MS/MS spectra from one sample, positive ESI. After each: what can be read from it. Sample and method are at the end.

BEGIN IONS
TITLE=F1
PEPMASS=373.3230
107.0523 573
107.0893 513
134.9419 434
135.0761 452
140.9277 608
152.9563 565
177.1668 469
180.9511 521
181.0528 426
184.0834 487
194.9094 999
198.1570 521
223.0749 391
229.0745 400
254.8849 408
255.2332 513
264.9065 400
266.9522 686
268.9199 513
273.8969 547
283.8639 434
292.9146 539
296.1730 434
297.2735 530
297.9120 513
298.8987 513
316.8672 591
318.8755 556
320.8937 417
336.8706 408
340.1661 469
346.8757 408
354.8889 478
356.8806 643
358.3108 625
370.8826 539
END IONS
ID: Tentative composition C22H42N2NaO+. Another ion of the same compound would help confirm this. Some main peaks are unassigned, so the spectrum may be mixed. Elutes at 355 s.

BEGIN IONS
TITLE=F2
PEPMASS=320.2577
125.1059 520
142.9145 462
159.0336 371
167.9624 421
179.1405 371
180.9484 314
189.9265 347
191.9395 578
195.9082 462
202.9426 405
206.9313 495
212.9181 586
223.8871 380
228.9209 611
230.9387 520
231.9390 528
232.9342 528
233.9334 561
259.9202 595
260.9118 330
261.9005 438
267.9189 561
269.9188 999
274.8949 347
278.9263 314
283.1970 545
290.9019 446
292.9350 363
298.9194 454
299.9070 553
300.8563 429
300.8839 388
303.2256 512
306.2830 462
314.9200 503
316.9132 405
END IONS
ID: Tentative composition C18H35NNaO2+. Another ion of the same compound would help confirm this. Some main peaks are unassigned, so the spectrum may be mixed. Elutes at 331 s.

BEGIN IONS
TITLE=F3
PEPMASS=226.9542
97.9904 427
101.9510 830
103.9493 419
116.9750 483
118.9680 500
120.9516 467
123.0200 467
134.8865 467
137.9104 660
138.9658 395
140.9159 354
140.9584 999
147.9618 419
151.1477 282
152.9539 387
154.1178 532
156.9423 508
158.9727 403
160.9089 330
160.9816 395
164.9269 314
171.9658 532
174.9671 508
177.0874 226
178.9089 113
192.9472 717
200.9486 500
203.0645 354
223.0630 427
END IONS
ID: Likely inorganic or metal-containing ion. (p = 0.65). Elutes at 311 s.

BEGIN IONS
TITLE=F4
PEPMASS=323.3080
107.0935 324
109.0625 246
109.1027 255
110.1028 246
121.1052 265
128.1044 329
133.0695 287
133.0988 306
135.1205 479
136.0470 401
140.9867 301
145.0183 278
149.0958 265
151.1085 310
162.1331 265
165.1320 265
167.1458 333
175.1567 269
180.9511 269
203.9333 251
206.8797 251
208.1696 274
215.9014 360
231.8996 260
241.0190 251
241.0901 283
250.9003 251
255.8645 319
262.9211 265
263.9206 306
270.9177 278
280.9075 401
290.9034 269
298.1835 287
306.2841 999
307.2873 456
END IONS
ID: Tentative composition C20H39N2O+. Some main peaks are unassigned, so the spectrum may be mixed. Elutes at 328 s.

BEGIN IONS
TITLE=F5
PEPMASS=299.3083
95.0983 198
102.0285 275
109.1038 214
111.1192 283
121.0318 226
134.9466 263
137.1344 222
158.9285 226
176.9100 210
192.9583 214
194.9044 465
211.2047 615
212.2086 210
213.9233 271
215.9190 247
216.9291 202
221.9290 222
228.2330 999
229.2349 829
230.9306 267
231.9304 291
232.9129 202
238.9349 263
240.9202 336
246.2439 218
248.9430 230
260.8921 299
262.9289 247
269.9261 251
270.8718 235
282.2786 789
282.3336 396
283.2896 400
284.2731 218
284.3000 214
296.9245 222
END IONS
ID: Tentative composition C18H39N2O+. Some main peaks are unassigned, so the spectrum may be mixed. Elutes at 333 s.

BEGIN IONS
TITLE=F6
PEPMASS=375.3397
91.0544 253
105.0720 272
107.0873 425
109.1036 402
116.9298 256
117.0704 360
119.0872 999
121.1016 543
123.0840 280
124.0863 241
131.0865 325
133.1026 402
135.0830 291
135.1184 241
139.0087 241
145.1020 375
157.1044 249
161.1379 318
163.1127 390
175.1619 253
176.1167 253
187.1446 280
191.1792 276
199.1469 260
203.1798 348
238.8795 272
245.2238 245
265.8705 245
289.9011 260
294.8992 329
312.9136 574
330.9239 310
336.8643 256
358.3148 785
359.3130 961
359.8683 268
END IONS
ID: Likely formula C24H42N2O ([M+H]+, ion C24H43N2O+). Some main peaks are unassigned, so the spectrum may be mixed. Elutes at 356 s.

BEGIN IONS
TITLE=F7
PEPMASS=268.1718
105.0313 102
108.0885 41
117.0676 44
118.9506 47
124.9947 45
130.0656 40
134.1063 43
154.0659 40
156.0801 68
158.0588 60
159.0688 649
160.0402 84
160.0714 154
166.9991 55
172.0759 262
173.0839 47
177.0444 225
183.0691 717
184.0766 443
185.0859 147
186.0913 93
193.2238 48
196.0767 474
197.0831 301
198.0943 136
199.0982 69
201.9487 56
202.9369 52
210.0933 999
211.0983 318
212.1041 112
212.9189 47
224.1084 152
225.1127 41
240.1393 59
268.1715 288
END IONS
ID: Formula candidates: C18H22NO+ (score 0.92, explains 54%). The first would be C18H21NO as [M+H]+. Assuming C18H22NO+: fragments: 240.1393 C16H18NO+, 224.1084 C15H14NO+, 210.0933 C14H12NO+, 196.0767 C13H10NO+, 186.0913 C12H12NO+, 184.0766 C12H10NO+, 172.0759 C11H10NO+. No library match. Elutes at 327 s.

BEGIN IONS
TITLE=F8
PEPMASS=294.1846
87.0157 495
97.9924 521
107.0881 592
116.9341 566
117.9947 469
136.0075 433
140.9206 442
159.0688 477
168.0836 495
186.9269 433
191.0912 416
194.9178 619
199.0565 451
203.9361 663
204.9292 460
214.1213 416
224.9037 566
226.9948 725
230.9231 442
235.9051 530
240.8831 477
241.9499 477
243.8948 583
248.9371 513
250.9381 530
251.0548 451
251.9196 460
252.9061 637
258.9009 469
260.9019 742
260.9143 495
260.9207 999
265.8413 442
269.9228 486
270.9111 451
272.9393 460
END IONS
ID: The ion is C18H25NNaO+. Another ion of the same compound would help confirm this. Some main peaks are unassigned, so the spectrum may be mixed. Elutes at 352 s.

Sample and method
Source: Homo sapiens
Mass spectrometer: maXis
Preparation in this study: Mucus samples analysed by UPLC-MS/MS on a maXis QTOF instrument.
Study design: Mucus samples from cystic fibrosis patients (paired lung and sinus), non-CF sinusitis patients and healthy controls were profiled by LC-MS/MS. The design allows comparing sample site (lung vs sinus) within patients.
Material: sinus mucus
Study: CF sinusitis samples
Keywords: cystic fibrosis, sinusitis, sputum
Accession: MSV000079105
